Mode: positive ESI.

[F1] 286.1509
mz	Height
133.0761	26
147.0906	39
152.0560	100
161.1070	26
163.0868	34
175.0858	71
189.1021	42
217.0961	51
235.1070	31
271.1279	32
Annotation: By mass alone: 161.1070 C10H13N2+, 147.0906 C9H11N2+, 133.0761 C8H9N2+. Formula: undetermined. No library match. RT 0.3 min.

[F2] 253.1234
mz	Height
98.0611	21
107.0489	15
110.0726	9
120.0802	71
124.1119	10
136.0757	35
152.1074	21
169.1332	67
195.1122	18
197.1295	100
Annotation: By mass alone: 107.0489 C7H7O+. Formula: undetermined. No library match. RT 0.4 min.

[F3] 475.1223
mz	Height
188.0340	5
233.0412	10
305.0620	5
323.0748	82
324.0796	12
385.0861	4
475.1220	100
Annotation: C21H24NaO11+; most likely C21H24O11 as [M+Na]+. No structure assigned. Another ion of the same compound would help confirm this. RT 2.6 min.
Assigned peaks: m/z 475.1220 C21H24NaO11+ (precursor); m/z 323.0748 C15H15O8+; m/z 305.0620 C13H14NaO7+; m/z 233.0412 C10H10NaO5+

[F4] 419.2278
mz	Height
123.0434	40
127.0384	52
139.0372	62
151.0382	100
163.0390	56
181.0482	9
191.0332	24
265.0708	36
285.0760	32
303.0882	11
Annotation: Best ion formula, uncertain: C21H31N4O5+. RT 3.6 min.
Assigned peaks: m/z 191.0332 C10H7O4+; m/z 181.0482 C9H9O4+; m/z 163.0390 C9H7O3+; m/z 151.0382 C8H7O3+; m/z 139.0372 C5H5N3O2+•; m/z 127.0384 C6H7O3+; m/z 123.0434 C7H7O2+

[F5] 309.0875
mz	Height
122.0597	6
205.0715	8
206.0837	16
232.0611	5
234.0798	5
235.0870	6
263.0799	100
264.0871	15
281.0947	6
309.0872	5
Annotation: Likely Flazin, O=C(O)c1cc2c([nH]c3ccccc32)c(-c2ccc(CO)o2)n1 (C17H12N2O4, [M+H]+). Class: Harmala alkaloids. RT 4.5 min.
Candidates for C17H12N2O4 [M+H]+, with the chance of each: Flazin, O=C(O)c1cc2c([nH]c3ccccc32)c(-c2ccc(CO)o2)n1 81%; none of these 19%
Assigned peaks: m/z 309.0872 C17H13N2O4+ (precursor); m/z 263.0799 C16H11N2O2+ (CH2O2 lost); m/z 235.0870 C15H11N2O+ (C2H2O3 lost); m/z 232.0611 C12H10NO4+ (C5H3N lost); m/z 206.0837 C14H10N2+•; m/z 122.0597 C7H8NO+

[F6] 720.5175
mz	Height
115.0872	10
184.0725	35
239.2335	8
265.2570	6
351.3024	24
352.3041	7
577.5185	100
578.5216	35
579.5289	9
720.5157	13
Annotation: A weak lead: PS O-32:1, C38H74NO9P, [M+H]+. RT 9.1 min.
Assigned peaks: m/z 720.5157 C38H75NO9P+ (precursor); m/z 577.5185 C37H69O4+; m/z 184.0725 C5H15NO4P+

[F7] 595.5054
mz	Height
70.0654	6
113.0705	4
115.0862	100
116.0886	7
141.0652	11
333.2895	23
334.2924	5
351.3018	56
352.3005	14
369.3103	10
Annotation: C35H67N2O5+; most likely C35H66N2O5 as [M+H]+. No structure assigned. Class: Carboxylic acids and derivatives. RT 10.4 min.
Candidates for C35H66N2O5 [M+H]+, with the chance of each: CCCCC=CCCCCCCCC(=O)OC(CCCCCCCC)CCCCCCC(=O)NC(CCCN)C(=O)O 27%; CCCCCCCCCCCCCC(CC(=O)NC1CCCNC1=O)OC(=O)CC(O)CCCCCCCCCCC (in silico) 5%; CCCCC=CCCCCCCCC(=O)OC(CCCCCCCCCCCCC)CC(=O)NC(CCCN)C(=O)O (in silico) 4%; none of these 64%
Assigned peaks: m/z 369.3103 C21H41N2O3+; m/z 333.2895 C21H37N2O+; m/z 141.0652 C6H9N2O2+; m/z 115.0862 C5H11N2O+; m/z 113.0705 C5H9N2O+; m/z 70.0654 C4H8N+

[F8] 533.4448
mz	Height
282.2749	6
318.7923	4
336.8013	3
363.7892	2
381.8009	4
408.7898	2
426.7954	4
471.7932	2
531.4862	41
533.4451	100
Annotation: The ion is C34H58N2NaO+. Another ion of the same compound would help confirm this. RT 11.1 min.

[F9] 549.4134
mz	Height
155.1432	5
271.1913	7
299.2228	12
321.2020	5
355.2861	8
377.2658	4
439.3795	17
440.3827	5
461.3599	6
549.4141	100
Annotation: Best ion formula, uncertain: C31H58NaO6+. RT 11.2 min.
Assigned peaks: m/z 549.4141 C31H58NaO6+ (precursor); m/z 439.3795 C27H51O4+; m/z 377.2658 C21H38NaO4+; m/z 321.2020 C17H30NaO4+; m/z 271.1913 C15H27O4+; m/z 155.1432 C10H19O+

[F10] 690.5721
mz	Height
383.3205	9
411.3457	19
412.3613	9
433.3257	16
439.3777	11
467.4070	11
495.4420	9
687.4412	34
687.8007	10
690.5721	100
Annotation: Best ion formula, uncertain: C41H78NaO6+. What was isolated is the M+1 isotope of that ion. RT 11.8 min.

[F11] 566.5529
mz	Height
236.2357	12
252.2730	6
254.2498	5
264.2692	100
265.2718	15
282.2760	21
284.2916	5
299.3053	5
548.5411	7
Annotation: A weak lead: Cer 36:1;O2, C36H71NO3, [M+H]+. RT 12.0 min.
Assigned peaks: m/z 548.5411 C36H70NO2+ (H2O lost); m/z 264.2692 C18H34N+; m/z 236.2357 C16H30N+

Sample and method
Source given for the study: food metagenome
Mass spectrometer: maXis
Study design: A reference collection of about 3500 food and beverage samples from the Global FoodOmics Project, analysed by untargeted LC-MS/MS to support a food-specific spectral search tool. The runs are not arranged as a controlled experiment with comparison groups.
Extract: ethanol
Material: food and beverage
Method: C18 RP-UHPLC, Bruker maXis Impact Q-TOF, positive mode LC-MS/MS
Dataset: Global Foodomics dataset 3500
Tags: food
Accession: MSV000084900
